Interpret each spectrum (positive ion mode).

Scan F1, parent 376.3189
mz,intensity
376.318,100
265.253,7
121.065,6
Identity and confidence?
Ion formula probably C24H42NO2+. Another ion of the same compound would help confirm this. Estimated probability 0.66. Retention 862 s.
Assigned peaks: m/z 376.318 C24H42NO2+ (precursor); m/z 265.253 C18H33O+ (loss of C6H9NO); m/z 121.065 C8H9O+

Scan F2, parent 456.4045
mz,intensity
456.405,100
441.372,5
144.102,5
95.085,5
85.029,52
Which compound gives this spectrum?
Ion formula probably C27H54NO4+. Likely class: Fatty Acyls. Estimated probability 0.79. Retention 868 s.
Assigned peaks: m/z 456.405 C27H54NO4+ (precursor); m/z 144.102 C7H14NO2+; m/z 95.085 C7H11+; m/z 85.029 C4H5O2+

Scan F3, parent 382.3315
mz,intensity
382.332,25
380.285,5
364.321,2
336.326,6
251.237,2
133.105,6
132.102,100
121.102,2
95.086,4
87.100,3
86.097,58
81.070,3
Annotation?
Ion C23H44NO3+, likely [M+H]+ of C23H43NO3; structure open. Likely class: Carboxylic acids and derivatives. Estimated probability 0.97. Retention 874 s.
Assigned peaks: m/z 382.332 C23H44NO3+ (precursor); m/z 336.326 C22H42NO+ (loss of CH2O2); m/z 132.102 C6H14NO2+; m/z 86.097 C5H12N+

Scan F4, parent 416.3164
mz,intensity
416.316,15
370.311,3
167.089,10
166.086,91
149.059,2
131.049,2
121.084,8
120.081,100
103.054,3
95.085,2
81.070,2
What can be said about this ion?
Probably FA 17:1 amide of phenylalanine, C26H41NO3, as [M+H]+. Estimated probability 0.72. Retention 875 s.
Assigned peaks: m/z 416.316 C26H42NO3+ (precursor); m/z 166.086 C9H12NO2+; m/z 120.081 C8H10N+

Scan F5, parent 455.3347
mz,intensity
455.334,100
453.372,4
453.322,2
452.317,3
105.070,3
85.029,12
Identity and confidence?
By mass alone: 105.070 C8H9+, 85.029 C4H5O2+. Formula: undetermined. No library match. Retention 882 s.

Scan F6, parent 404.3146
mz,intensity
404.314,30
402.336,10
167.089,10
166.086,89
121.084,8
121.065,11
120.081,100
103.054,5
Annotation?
[M+H]+ of C25H41NO3; probably Phe-C16:0, CCCCCCCCCCCCCCCC(=O)NC(Cc1ccccc1)C(=O)O or a near isomer. Likely class: Carboxylic acids and derivatives. Estimated probability 0.88. Retention 890 s.
Ranked candidates for C25H41NO3 [M+H]+: Phe-C16:0, CCCCCCCCCCCCCCCC(=O)NC(Cc1ccccc1)C(=O)O, p=88%; none of these, p=12%
Assigned peaks: m/z 404.314 C25H42NO3+ (precursor); m/z 166.086 C9H12NO2+; m/z 121.065 C8H9O+; m/z 120.081 C8H10N+; m/z 103.054 C8H7+

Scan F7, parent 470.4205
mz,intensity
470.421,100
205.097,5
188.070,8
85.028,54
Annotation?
Ion formula probably C28H56NO4+. Likely class: Fatty Acyls. Estimated probability 0.78. Retention 893 s.
Assigned peaks: m/z 470.421 C28H56NO4+ (precursor); m/z 85.028 C4H5O2+

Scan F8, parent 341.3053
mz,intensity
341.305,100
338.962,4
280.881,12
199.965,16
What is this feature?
Composition C21H41O3+; not identified further. This scan alone may not settle the call. Retention 919 s.

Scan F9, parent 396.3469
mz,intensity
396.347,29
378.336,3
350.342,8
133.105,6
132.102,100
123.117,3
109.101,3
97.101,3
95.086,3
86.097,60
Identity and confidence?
Ion C24H46NO3+, likely [M+H]+ of C24H45NO3; structure open. Likely class: Carboxylic acids and derivatives. Estimated probability 0.99. Retention 919 s.
Assigned peaks: m/z 396.347 C24H46NO3+ (precursor); m/z 350.342 C23H44NO+ (loss of CH2O2); m/z 132.102 C6H14NO2+; m/z 86.097 C5H12N+

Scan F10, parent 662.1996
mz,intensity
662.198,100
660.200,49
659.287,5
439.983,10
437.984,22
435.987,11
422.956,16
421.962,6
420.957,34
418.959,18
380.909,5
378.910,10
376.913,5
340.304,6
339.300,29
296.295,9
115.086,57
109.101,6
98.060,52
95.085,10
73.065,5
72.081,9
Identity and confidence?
By mass alone: 115.086 C5H11N2O+, 72.081 C4H10N+. Formula: undetermined. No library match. Retention 927 s.

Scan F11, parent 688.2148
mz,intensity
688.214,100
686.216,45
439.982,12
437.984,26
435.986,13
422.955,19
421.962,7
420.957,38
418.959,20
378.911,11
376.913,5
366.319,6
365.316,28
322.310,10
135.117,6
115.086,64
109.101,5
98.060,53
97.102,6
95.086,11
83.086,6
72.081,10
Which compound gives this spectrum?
By mass alone: 135.117 C10H15+, 115.086 C5H11N2O+, 97.102 C7H13+, 95.086 C7H11+, 83.086 C6H11+, 72.081 C4H10N+. Formula: undetermined. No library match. Retention 943 s.

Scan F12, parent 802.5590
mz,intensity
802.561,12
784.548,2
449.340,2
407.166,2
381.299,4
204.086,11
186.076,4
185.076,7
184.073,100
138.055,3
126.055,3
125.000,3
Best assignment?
Ion formula probably C43H81NO10P+. Retention 947 s.
Assigned peaks: m/z 802.561 C43H81NO10P+ (precursor); m/z 381.299 C23H41O4+; m/z 204.086 C8H14NO5+; m/z 184.073 C5H15NO4P+

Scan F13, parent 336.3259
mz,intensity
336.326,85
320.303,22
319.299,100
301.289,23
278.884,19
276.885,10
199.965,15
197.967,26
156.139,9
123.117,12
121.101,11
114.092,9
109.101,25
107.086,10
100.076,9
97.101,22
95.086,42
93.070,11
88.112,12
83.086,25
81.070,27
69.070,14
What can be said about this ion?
A weak lead: FA 22:2 amide, C22H41NO, [M+H]+. Estimated probability 0.68. Retention 952 s.
Assigned peaks: m/z 336.326 C22H42NO+ (precursor); m/z 319.299 C22H39O+ (loss of NH3); m/z 301.289 C22H37+ (loss of H2O + NH3); m/z 156.139 C9H18NO+ (loss of C13H24); m/z 123.117 C9H15+; m/z 121.101 C9H13+; m/z 114.092 C6H12NO+; m/z 109.101 C8H13+; m/z 107.086 C8H11+; m/z 100.076 C5H10NO+; m/z 97.101 C7H13+; m/z 95.086 C7H11+; m/z 93.070 C7H9+; m/z 88.112 C5H14N+; m/z 83.086 C6H11+; m/z 81.070 C6H9+; m/z 69.070 C5H9+

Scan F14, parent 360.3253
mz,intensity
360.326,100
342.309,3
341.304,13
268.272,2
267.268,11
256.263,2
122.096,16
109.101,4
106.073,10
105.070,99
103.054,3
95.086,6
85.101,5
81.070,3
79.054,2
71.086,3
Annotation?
[M+H]+ of C24H41NO; a weak lead is C16 0 N-Acyl 2-phenylethylamine, CCCCCCCCCCCCCCCC(=O)NCCc1ccccc1 or something close to it. Likely class: Fatty Acyls. Estimated probability 0.57. Retention 959 s.
Ranked candidates for C24H41NO [M+H]+: C16 0 N-Acyl 2-phenylethylamine, CCCCCCCCCCCCCCCC(=O)NCCc1ccccc1, p=57%; N-[(4-methylphenyl)methyl]hexadecanamide, CCCCCCCCCCCCCCCC(=O)NCc1ccc(C)cc1, p=3%; none of these, p=40%
Assigned peaks: m/z 360.326 C24H42NO+ (precursor); m/z 267.268 C18H35O+ (loss of C6H7N); m/z 122.096 C8H12N+; m/z 109.101 C8H13+; m/z 105.070 C8H9+; m/z 95.086 C7H11+; m/z 85.101 C6H13+

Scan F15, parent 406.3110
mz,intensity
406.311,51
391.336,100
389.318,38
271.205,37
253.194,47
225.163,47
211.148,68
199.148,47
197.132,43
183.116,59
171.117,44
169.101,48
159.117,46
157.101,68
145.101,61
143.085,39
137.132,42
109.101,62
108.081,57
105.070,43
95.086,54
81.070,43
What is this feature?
By mass alone: 159.117 C12H15+, 105.070 C8H9+, 95.086 C7H11+. Formula: undetermined. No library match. Retention 963 s.

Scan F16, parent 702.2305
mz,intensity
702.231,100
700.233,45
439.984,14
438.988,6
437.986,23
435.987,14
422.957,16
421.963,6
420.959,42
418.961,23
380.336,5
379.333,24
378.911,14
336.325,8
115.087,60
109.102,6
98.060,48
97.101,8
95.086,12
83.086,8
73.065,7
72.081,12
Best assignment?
By mass alone: 115.087 C5H11N2O+, 109.102 C8H13+, 97.101 C7H13+, 83.086 C6H11+, 72.081 C4H10N+. Formula: undetermined. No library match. Retention 980 s.

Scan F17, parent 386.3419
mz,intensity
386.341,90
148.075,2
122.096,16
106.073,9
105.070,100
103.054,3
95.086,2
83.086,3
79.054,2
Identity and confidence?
A weak lead: FA 18:1 amide of phenethylamine, C26H43NO, [M+H]+. Estimated probability 0.53. Retention 985 s.
Assigned peaks: m/z 386.341 C26H44NO+ (precursor); m/z 122.096 C8H12N+; m/z 105.070 C8H9+

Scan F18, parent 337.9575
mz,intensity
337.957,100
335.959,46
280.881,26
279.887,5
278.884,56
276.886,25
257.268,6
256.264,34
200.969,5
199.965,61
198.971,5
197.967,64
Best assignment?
Reads as inorganic or metal-containing ion. Estimated probability 0.80. Retention 994 s.

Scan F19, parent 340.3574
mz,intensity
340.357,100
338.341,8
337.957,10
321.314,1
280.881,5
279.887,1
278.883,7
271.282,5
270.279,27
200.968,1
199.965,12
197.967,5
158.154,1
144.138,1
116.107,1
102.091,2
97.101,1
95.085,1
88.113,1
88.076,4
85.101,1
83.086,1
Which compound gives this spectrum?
Ion C22H46NO+, likely [M+H]+ of C22H45NO; structure open. Retention 1007 s.

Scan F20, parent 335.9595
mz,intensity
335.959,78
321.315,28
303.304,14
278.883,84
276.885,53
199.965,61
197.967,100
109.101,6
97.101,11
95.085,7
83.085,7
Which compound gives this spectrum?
Reads as inorganic or metal-containing ion. Estimated probability 0.80. Retention 1007 s.

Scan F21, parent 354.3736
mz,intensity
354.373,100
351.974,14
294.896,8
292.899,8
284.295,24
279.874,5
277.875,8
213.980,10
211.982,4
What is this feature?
Ion C23H48NO+, likely [M+H]+ of C23H47NO; structure open. Retention 1026 s.

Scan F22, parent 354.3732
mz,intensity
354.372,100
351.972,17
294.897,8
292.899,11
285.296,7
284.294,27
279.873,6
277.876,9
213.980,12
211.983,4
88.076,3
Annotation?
Ion C23H48NO+, likely [M+H]+ of C23H47NO; structure open. Retention 1051 s.

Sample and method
Source: Verongula (sponge)
This injection: material: frozen sponge tissue; extract: dichloromethane-methanol (1:1); method: C18 reversed phase, positive ESI, Bruker ImpactII Qq-TOF
Title: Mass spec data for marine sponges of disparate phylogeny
Keywords: Marine sponge, Natural products
